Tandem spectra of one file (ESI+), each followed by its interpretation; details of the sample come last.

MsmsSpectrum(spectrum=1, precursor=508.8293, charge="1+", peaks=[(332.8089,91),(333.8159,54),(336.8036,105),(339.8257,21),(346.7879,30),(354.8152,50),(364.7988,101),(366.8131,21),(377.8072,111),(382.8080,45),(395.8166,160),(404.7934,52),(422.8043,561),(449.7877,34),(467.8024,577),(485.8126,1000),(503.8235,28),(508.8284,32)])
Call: Likely inorganic or metal-containing ion. Observed at 584 s.

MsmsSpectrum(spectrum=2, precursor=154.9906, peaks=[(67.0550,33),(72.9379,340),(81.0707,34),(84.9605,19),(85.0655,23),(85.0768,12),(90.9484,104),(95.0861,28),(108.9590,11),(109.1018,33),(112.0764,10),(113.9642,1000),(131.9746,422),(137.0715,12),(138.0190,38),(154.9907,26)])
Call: Likely inorganic or metal-containing ion. Observed at 586 s.

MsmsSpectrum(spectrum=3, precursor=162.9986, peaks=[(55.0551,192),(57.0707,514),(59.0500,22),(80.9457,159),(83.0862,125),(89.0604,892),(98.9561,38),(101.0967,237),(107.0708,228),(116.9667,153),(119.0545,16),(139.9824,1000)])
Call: Likely inorganic or metal-containing ion. Observed at 586 s.

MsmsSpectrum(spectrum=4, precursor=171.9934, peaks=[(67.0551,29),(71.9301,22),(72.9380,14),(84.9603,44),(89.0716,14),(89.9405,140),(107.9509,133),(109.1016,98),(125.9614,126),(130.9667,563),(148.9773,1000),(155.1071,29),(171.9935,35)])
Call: Likely inorganic or metal-containing ion. Observed at 586 s.

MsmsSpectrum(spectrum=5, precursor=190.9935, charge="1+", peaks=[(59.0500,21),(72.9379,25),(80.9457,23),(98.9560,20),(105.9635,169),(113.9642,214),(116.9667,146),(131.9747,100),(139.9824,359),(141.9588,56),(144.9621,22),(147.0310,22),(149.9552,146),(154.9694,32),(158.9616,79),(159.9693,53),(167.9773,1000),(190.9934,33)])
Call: Likely inorganic or metal-containing ion. Observed at 586 s.

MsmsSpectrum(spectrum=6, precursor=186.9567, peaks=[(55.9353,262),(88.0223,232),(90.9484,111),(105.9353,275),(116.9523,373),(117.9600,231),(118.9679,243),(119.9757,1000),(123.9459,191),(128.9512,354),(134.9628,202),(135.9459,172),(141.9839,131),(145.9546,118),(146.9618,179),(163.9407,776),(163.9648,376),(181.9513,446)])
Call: Likely inorganic or metal-containing ion. Observed at 589 s.

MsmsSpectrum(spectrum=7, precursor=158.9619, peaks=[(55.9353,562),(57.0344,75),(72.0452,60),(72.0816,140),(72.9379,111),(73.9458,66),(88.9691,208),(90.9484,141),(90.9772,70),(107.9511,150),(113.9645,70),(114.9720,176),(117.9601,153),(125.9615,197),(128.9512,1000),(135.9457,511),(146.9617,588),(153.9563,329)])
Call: Likely inorganic or metal-containing ion. Observed at 589 s.

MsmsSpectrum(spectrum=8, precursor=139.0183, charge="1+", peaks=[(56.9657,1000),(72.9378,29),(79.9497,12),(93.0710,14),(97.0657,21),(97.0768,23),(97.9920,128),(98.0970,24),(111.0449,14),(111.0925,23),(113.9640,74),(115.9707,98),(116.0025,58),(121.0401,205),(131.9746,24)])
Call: Probably not a sample metabolite as such: calcium adduct ion, CaC4H7N2O+. Observed at 590 s.

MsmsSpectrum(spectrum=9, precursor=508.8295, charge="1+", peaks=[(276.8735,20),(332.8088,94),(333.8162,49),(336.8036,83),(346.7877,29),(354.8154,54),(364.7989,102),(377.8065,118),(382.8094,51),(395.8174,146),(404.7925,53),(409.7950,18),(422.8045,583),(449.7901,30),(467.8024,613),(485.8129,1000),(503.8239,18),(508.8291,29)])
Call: Likely inorganic or metal-containing ion. Observed at 590 s.

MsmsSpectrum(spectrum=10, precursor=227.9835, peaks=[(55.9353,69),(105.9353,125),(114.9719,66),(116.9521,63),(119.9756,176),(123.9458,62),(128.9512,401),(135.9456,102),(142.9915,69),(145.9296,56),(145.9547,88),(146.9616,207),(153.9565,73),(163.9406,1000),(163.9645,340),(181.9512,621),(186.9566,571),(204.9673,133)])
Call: Likely inorganic or metal-containing ion. Observed at 590 s.

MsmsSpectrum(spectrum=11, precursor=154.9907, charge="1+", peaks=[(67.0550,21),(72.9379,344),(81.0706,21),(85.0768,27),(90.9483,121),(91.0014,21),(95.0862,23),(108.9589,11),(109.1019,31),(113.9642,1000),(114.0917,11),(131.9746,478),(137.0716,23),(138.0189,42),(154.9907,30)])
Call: Likely inorganic or metal-containing ion. Observed at 591 s.

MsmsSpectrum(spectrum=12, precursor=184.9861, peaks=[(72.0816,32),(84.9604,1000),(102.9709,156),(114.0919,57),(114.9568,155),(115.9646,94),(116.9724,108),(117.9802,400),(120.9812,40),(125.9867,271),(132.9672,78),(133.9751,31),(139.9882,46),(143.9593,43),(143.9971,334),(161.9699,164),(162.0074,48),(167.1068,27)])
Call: Likely inorganic or metal-containing ion. Observed at 591 s.

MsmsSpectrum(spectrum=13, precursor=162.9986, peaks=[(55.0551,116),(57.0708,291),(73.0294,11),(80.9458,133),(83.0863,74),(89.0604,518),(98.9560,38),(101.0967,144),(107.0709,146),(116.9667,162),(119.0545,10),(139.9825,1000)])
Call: Likely inorganic or metal-containing ion. Observed at 592 s.

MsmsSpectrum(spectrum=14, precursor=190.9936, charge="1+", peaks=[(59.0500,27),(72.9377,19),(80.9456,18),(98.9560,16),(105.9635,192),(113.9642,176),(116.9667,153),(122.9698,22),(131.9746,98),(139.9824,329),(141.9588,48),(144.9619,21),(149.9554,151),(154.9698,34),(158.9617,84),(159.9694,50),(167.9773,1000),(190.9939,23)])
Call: Likely inorganic or metal-containing ion. Observed at 592 s.

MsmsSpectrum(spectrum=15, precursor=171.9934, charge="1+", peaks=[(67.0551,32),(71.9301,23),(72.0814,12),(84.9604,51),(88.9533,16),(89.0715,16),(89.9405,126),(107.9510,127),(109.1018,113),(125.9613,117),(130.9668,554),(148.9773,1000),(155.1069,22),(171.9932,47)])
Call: Likely inorganic or metal-containing ion. Observed at 594 s.

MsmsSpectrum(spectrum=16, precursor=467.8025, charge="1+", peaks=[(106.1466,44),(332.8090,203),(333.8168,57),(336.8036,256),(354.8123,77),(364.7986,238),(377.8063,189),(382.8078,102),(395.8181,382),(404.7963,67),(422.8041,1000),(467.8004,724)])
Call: Likely inorganic or metal-containing ion. Observed at 594 s.

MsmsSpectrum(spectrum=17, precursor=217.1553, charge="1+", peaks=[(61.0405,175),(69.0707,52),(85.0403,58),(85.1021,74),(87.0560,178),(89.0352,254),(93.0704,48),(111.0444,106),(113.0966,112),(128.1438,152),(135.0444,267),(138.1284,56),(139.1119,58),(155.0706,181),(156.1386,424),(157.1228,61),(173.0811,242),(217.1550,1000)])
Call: Best ion formula, uncertain: C10H21N2O3+. The call may need more than this one scan. Observed at 595 s.
Assigned peaks: 69.0707: C5H9+ | 85.0403: C3H5N2O+ | 85.1021: C6H13+ | 87.0560: C3H7N2O+ | 89.0352: C2H5N2O2+ | 93.0704: C7H9+ | 111.0444: C6H7O2+ | 113.0966: C7H13O+ | 128.1438: C8H18N+ loss of C2H3NO3 | 138.1284: C9H16N+ loss of CH5NO3 | 139.1119: C9H15O+ loss of CH6N2O2 | 156.1386: C9H18NO+ loss of CH3NO2 | 157.1228: C9H17O2+ loss of CH4N2O | 217.1550: precursor

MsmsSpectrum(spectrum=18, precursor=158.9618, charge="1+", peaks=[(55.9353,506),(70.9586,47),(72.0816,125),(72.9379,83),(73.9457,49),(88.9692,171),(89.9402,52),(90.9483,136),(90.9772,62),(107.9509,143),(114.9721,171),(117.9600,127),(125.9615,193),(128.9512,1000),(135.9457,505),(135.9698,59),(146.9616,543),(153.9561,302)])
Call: Likely inorganic or metal-containing ion. Observed at 595 s.

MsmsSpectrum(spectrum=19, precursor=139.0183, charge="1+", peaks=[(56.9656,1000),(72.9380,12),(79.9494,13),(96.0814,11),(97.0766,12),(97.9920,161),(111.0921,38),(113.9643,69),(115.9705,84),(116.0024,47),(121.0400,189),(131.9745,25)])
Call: Probably not a sample metabolite as such: calcium adduct ion, CaC4H7N2O+. Observed at 595 s.

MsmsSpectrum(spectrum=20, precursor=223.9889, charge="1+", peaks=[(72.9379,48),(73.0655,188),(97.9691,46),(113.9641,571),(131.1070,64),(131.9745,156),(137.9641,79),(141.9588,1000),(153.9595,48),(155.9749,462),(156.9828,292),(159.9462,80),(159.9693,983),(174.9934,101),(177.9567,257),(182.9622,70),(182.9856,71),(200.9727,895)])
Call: Likely inorganic or metal-containing ion. Observed at 596 s.

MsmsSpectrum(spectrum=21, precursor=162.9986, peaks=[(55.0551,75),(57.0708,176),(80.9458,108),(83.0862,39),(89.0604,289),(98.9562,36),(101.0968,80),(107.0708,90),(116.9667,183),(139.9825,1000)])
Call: Likely inorganic or metal-containing ion. Observed at 597 s.

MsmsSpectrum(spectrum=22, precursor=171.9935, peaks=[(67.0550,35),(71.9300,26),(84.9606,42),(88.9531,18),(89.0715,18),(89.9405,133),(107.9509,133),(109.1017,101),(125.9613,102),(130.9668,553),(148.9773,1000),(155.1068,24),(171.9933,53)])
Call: Likely inorganic or metal-containing ion. Observed at 599 s.

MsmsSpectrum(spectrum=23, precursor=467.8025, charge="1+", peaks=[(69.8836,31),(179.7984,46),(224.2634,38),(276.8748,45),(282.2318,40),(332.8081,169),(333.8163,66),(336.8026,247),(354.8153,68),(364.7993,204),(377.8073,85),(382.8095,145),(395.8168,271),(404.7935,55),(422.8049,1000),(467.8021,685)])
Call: Likely inorganic or metal-containing ion. Observed at 600 s.

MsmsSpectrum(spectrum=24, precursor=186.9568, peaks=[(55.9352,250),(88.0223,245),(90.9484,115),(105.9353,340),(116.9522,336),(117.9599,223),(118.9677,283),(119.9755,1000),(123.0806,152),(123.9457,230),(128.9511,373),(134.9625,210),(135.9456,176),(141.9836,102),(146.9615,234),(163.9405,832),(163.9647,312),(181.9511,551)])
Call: Likely inorganic or metal-containing ion. Observed at 601 s.

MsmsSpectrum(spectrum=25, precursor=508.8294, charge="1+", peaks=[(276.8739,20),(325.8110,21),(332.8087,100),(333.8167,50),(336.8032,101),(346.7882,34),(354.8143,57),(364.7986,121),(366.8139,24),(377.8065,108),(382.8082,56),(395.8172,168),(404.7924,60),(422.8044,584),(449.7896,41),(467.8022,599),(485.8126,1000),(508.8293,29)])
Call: Likely inorganic or metal-containing ion. Observed at 602 s.

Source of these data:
Organism: Piper betle
MS platform: Q Exactive
Material: stem
Study: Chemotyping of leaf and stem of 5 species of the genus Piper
